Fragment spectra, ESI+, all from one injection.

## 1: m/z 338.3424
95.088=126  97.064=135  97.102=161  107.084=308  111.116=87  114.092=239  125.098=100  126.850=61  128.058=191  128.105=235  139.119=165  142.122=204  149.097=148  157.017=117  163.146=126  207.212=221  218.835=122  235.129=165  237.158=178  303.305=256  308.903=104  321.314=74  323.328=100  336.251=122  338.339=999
Ion C22H44NO+, likely [M+H]+ of C22H43NO; structure open. Retention 8.6 min.

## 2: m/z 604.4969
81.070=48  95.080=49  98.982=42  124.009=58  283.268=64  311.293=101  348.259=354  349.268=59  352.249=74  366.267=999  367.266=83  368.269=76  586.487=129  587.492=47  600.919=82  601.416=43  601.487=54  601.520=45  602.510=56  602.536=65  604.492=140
Ion C34H70NO5S+, likely [M+H]+ of C34H69NO5S; structure open. Likely class: Fatty Acyls. Retention 8.2 min.
Peak assignments: 604.492 precursor | 586.487 C34H68NO4S+ (H2O lost) | 366.267 C18H40NO4S+ | 352.249 C17H38NO4S+ | 311.293 C20H39O2+ | 81.070 C6H9+
Ranked candidates for C34H69NO5S [M+H]+: CCCCCCCCCCCCCCCC(=O)NC(CS(=O)(=O)O)C(O)CCCCCCCCCCCCCCC: 14% | other: 86%

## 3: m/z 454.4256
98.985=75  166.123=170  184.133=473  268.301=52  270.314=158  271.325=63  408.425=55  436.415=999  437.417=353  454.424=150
[M+H]+ of C28H55NO3; a weak lead is 10-(octadecylamino)-10-oxodecanoic acid, CCCCCCCCCCCCCCCCCCNC(=O)CCCCCCCCC(=O)O or something close to it. Likely class: Fatty Acyls. Retention 7.8 min.
Peak assignments: 454.424 precursor | 436.415 C28H54NO2+ (H2O lost) | 270.314 C18H40N+ | 268.301 C18H38N+ | 184.133 C10H18NO2+ | 166.123 C10H16NO+
Ranked candidates for C28H55NO3 [M+H]+: 10-(octadecylamino)-10-oxodecanoic acid, CCCCCCCCCCCCCCCCCCNC(=O)CCCCCCCCC(=O)O: 65% | other: 35%

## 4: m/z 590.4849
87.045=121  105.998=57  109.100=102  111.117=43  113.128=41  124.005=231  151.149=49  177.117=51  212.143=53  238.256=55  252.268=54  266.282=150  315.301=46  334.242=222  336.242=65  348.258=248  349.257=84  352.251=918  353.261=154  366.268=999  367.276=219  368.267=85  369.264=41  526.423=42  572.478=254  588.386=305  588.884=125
[M+H]+ of C33H67NO5S; a weak lead is 3-hydroxy-2-(pentadecanoylamino)octadecane-1-sulfonic acid, CCCCCCCCCCCCCCCC(O)C(CS(=O)(=O)O)NC(=O)CCCCCCCCCCCCCC or something close to it. A better scan would help confirm this. Retention 7.6 min.
Peak assignments: 366.268 C18H40NO4S+ | 352.251 C17H38NO4S+ | 348.258 C18H38NO3S+ | 334.242 C17H36NO3S+ | 252.268 C17H34N+ | 212.143 C15H18N+ | 111.117 C8H15+ | 109.100 C8H13+

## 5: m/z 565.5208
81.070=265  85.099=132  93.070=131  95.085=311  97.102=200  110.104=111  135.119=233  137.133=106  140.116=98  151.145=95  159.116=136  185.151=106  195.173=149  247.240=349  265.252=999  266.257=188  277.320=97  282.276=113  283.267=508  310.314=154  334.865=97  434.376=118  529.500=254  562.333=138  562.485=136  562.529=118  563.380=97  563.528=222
Ion formula probably C36H69O4+. Likely class: Fatty Acyls. Retention 8.7 min.
Peak assignments: 529.500 C36H65O2+ (2 H2O lost) | 434.376 C28H50O3+• | 265.252 C18H33O+ | 247.240 C18H31+ | 195.173 C13H23O+ | 159.116 C12H15+ | 137.133 C10H17+ | 97.102 C7H13+ | 95.085 C7H11+ | 93.070 C7H9+ | 81.070 C6H9+

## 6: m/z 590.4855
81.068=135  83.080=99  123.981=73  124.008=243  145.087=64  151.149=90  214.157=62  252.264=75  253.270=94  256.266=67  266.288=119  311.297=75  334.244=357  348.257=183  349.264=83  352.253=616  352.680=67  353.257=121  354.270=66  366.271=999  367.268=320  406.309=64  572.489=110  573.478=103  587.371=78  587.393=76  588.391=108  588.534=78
Ion formula probably C33H68NO5S+. A better scan would help confirm this. Retention 7.6 min.

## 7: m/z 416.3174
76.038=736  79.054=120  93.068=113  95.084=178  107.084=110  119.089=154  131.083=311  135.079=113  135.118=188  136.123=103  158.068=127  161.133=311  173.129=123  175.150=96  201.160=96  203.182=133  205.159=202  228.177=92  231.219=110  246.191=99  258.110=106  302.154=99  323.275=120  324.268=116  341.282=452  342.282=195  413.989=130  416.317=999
Composition C26H42NO3+; not identified further. A better scan would help confirm this. Retention 9.3 min.

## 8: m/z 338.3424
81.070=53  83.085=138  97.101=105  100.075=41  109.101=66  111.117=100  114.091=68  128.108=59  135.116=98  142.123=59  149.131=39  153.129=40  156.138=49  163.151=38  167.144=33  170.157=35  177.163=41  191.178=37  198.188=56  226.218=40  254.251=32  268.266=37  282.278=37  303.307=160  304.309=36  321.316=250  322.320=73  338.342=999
Tentatively the lipid FA 22:1 amide (C22H43NO, [M+H]+). Retention 7.9 min.
Peak assignments: 338.342 precursor | 321.316 C22H41O+ (NH3 lost) | 282.278 C18H36NO+ (C4H8 lost) | 177.163 C13H21+ | 156.138 C9H18NO+ | 142.123 C8H16NO+ | 135.116 C10H15+ | 128.108 C7H14NO+ | 114.091 C6H12NO+ | 111.117 C8H15+ | 109.101 C8H13+ | 100.075 C5H10NO+ | 97.101 C7H13+ | 83.085 C6H11+ | 81.070 C6H9+

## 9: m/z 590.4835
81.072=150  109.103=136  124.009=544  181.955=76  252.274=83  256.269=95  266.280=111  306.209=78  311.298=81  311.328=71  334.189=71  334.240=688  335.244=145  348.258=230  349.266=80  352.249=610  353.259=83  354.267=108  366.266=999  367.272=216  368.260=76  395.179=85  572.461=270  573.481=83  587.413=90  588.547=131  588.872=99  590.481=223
[M+H]+ of C33H67NO5S; a weak lead is 3-hydroxy-2-(pentadecanoylamino)octadecane-1-sulfonic acid, CCCCCCCCCCCCCCCC(O)C(CS(=O)(=O)O)NC(=O)CCCCCCCCCCCCCC or something close to it. A better scan would help confirm this. Retention 7.7 min.
Peak assignments: 590.481 precursor | 366.266 C18H40NO4S+ | 352.249 C17H38NO4S+ | 348.258 C18H38NO3S+ | 334.240 C17H36NO3S+ | 311.328 C21H43O+ | 306.209 C15H32NO3S+

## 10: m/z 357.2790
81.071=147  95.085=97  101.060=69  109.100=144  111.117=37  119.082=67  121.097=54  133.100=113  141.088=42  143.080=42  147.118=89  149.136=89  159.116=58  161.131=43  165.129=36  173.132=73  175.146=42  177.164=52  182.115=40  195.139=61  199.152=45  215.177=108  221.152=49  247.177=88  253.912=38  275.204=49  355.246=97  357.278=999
Composition C24H37O2+; not identified further. Retention 8.7 min.

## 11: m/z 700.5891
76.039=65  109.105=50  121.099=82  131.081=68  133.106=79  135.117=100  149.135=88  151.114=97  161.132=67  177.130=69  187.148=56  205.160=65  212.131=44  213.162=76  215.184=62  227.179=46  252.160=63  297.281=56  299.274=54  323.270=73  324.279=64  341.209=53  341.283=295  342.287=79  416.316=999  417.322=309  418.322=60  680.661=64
[M+H]+ of C44H77NO5; a weak lead is CCCCCCCCCCCCCCCCCC(=O)OC1CCC2(C)C(CCC3C2CCC2(C)C(C(C)CCC(=O)NCC(=O)O)CCC32)C1 or something close to it. Likely class: Steroids and steroid derivatives. Retention 9.3 min.
Peak assignments: 417.322 C26H43NO3+• | 416.316 C26H42NO3+ | 341.283 C24H37O+ | 341.209 C22H29O3+ | 299.274 C22H35+ | 252.160 C14H22NO3+ | 227.179 C17H23+ | 213.162 C16H21+ | 187.148 C14H19+ | 161.132 C12H17+ | 135.117 C10H15+ | 76.039 C2H6NO2+
Ranked candidates for C44H77NO5 [M+H]+: CCCCCCCCCCCCCCCCCC(=O)OC1CCC2(C)C(CCC3C2CCC2(C)C(C(C)CCC(=O)NCC(=O)O)CCC32)C1: 50% | CCCCCCCCCCCCCCCCCC(=O)OC1CC2C(CCC3CCCCC32C)C2CCC(C(C)CCC(=O)NCC(=O)O)C12C (in silico): 3% | other: 47%

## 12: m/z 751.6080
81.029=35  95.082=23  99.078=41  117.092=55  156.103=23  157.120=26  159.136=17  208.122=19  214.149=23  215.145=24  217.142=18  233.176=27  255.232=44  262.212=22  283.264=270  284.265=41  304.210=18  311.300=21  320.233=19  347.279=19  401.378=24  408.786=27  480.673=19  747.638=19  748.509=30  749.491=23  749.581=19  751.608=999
Not annotated. Retention 8.6 min.

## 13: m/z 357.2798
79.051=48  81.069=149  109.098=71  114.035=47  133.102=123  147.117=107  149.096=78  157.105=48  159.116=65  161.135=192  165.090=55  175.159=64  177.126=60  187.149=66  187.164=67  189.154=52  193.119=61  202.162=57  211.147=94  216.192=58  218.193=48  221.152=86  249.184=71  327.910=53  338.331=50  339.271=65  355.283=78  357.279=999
Ion formula probably C24H37O2+. Retention 8.7 min.

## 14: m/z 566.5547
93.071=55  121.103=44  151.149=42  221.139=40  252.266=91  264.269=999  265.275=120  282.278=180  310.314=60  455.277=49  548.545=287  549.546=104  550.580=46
Tentatively the lipid Cer 36:1;O2 (C36H71NO3, [M+H]+). Retention 7.8 min.
Peak assignments: 282.278 C18H36NO+ | 264.269 C18H34N+ | 93.071 C7H9+

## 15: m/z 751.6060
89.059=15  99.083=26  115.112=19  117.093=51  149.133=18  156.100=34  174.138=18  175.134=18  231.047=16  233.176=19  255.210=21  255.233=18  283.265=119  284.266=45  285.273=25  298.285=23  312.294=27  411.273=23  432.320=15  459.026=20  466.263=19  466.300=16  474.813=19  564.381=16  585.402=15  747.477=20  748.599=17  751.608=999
Unassigned. Retention 8.6 min.

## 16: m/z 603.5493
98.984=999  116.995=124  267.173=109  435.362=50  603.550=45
Ion formula probably C36H76O4P+. A better scan would help confirm this. Retention 9.0 min.
Peak assignments: 603.550 precursor | 98.984 H4O4P+
Ranked candidates for C36H75O4P [M+H]+: Distearyl phosphate, CCCCCCCCCCCCCCCCCCOP(=O)(O)OCCCCCCCCCCCCCCCCCC: 20% | tridodecyl phosphate, CCCCCCCCCCCCOP(=O)(OCCCCCCCCCCCC)OCCCCCCCCCCCC: 11% | tris(5-propan-2-ylnonan-5-yl) phosphate, CCCCC(CCCC)(OP(=O)(OC(CCCC)(CCCC)C(C)C)OC(CCCC)(CCCC)C(C)C)C(C)C: 3% | other: 66%

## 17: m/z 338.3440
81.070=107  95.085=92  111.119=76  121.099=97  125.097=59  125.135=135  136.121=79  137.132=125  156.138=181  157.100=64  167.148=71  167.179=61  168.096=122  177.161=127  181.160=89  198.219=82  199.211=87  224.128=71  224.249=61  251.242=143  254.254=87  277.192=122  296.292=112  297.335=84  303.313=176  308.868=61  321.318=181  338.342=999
Ion formula probably C22H44NO+. A better scan would help confirm this. Retention 8.4 min.

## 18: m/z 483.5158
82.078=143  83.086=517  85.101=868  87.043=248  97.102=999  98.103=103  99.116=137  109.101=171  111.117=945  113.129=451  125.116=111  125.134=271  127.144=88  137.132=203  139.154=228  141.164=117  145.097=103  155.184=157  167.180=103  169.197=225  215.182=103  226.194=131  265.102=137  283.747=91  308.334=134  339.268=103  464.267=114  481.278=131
Tentative formulas, best first: C32H67O2+ (score 0.46, explains 65%). Retention 8.6 min.

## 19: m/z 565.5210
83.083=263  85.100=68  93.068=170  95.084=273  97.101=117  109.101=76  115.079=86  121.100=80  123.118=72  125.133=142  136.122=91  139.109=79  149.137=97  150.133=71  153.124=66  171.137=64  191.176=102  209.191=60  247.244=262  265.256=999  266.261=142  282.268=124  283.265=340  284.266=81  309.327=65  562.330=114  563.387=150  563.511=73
Ion formula probably C36H69O4+. Much of the strong signal is not assigned to this ion. Retention 8.7 min.

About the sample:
Acquired on: maXis
Run details: run type: blank
Project: AMG 500 09202016
Accession: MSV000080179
